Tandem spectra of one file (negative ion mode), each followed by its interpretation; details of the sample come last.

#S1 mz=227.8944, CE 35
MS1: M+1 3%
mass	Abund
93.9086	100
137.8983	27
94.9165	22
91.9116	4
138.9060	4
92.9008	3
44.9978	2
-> Reads as inorganic or metal-containing ion. RT 13.6 min.

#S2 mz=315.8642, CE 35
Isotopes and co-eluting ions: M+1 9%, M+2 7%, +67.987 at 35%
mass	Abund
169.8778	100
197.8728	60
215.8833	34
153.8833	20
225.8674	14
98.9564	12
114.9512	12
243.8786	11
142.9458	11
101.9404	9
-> Reads as inorganic or metal-containing ion. RT 14.6 min.

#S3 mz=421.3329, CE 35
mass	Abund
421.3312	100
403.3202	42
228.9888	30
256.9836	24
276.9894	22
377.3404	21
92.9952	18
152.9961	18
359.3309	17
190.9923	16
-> Likely the lipid FA 26:3;O2 (C26H46O4, [M-H]-). Some main peaks are unassigned, so the spectrum may be mixed. The spectrum may be mixed. RT 11.1 min.

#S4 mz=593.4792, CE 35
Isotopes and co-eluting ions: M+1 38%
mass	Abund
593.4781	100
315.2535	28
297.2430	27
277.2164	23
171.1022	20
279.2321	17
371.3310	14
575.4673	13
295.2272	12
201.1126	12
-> C36H65O6-; most likely C36H66O6 as [M-H]-. No structure assigned. Likely class: Fatty Acyls. RT 11.8 min.
Annotated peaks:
171.1022 = C9H15O3-
201.1126 = C10H17O4-
277.2164 = C18H29O2-
279.2321 = C18H31O2-
295.2272 = C18H31O3-
371.3310 = C26H43O-
593.4781 = C36H65O6- (precursor)

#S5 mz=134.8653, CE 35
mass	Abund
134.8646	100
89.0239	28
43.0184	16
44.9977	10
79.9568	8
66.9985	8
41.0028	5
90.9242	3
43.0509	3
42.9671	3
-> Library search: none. No formula scored well. RT 13.5 min.

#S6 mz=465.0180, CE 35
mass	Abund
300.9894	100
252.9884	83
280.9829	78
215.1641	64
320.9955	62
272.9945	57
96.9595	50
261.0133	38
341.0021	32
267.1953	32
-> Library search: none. No formula scored well. The spectrum may be mixed. RT 11.1 min.

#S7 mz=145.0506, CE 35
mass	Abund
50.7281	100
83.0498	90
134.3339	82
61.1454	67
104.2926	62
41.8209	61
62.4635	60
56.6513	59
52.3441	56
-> Ion formula C6H9O4-; adduct and structure open. A better scan would help confirm this. Some main peaks are unassigned, so the spectrum may be mixed. The spectrum may be mixed. RT 14.9 min.

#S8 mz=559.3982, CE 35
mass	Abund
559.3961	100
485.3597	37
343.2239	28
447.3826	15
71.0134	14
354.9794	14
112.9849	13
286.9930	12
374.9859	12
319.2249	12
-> Tentative composition C32H56NaO6-. This ion alone may not settle the call. The spectrum may be mixed. RT 11.2 min.

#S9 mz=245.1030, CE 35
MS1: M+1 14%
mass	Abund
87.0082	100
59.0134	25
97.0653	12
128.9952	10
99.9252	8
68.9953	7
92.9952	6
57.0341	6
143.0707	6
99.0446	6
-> C11H17O6-; most likely C11H18O6 as [M-H]-. No structure assigned. RT 11.1 min.
Annotated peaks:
57.0341 = C3H5O-
59.0134 = C2H3O2-
87.0082 = C3H3O3-
97.0653 = C6H9O-
99.0446 = C5H7O2-
143.0707 = C7H11O3-

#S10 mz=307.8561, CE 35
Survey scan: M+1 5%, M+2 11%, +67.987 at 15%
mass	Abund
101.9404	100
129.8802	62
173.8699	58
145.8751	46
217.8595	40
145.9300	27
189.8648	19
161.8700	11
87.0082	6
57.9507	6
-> Reads as inorganic or metal-containing ion. RT 13.5 min.

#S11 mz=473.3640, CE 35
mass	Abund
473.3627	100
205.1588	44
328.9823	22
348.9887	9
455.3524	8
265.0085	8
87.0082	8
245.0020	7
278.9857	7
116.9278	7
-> Tentative composition C30H49O4-. The spectrum may be mixed. RT 11.5 min.

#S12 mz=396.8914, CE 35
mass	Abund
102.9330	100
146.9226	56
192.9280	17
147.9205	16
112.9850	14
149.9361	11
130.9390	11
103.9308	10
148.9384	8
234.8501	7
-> Reads as inorganic or metal-containing ion. The spectrum may be mixed. RT 13.0 min.

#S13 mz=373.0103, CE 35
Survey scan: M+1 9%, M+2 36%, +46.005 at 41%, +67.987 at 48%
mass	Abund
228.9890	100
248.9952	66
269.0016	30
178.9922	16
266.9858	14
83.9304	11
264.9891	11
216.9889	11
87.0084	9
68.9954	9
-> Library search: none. Tentative formulas, best first: C16H9ClF3O5-, score 0.19. RT 11.2 min.

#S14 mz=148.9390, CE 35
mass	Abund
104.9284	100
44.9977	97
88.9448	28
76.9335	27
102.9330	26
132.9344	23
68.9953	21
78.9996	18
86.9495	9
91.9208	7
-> Reads as inorganic or metal-containing ion. The spectrum may be mixed. RT 13.0 min.

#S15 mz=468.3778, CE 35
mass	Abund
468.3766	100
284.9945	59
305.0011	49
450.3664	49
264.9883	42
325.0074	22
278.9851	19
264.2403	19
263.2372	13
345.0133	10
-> Ion formula C28H51O5-; adduct and structure open. What was isolated is the M+1 isotope of that ion. The spectrum may be mixed. RT 11.2 min.

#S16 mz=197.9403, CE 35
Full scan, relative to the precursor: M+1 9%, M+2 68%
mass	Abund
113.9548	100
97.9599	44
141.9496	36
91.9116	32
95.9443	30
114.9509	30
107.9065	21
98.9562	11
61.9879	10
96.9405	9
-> Reads as inorganic or metal-containing ion. RT 14.2 min.

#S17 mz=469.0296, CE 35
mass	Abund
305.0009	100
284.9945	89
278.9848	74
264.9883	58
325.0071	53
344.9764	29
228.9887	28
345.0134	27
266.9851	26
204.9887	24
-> Reads as metal adduct ion. The spectrum may be mixed. RT 12.2 min.

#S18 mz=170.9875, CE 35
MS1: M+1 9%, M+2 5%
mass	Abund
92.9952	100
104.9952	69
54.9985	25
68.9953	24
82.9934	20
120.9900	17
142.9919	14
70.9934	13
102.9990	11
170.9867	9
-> Tentative composition C5F5O-. RT 12.9 min.
Annotated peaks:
54.9985 = C3F-
68.9953 = CF3-
70.9934 = C3FO- loss of C2F4
82.9934 = C4FO- loss of CF4
92.9952 = C3F3- loss of C2F2O
104.9952 = C4F3- loss of CF2O
120.9900 = C4F3O- loss of CF2
142.9919 = C4F5- loss of CO
170.9867 = C5F5O- (precursor)

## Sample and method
Sample origin: Homo sapiens
Acquired on: Thermo Orbitrap Fusion Lumos Tribrid
Run details: material: bone marrow serum; method: reversed-phase negative; time: day 28 after CAR T infusion; clinical group: leukemia, long-term responder to CD19 CAR T therapy; treatment: CD19 CAR T cell therapy; sample source: Bone marrow serum
Data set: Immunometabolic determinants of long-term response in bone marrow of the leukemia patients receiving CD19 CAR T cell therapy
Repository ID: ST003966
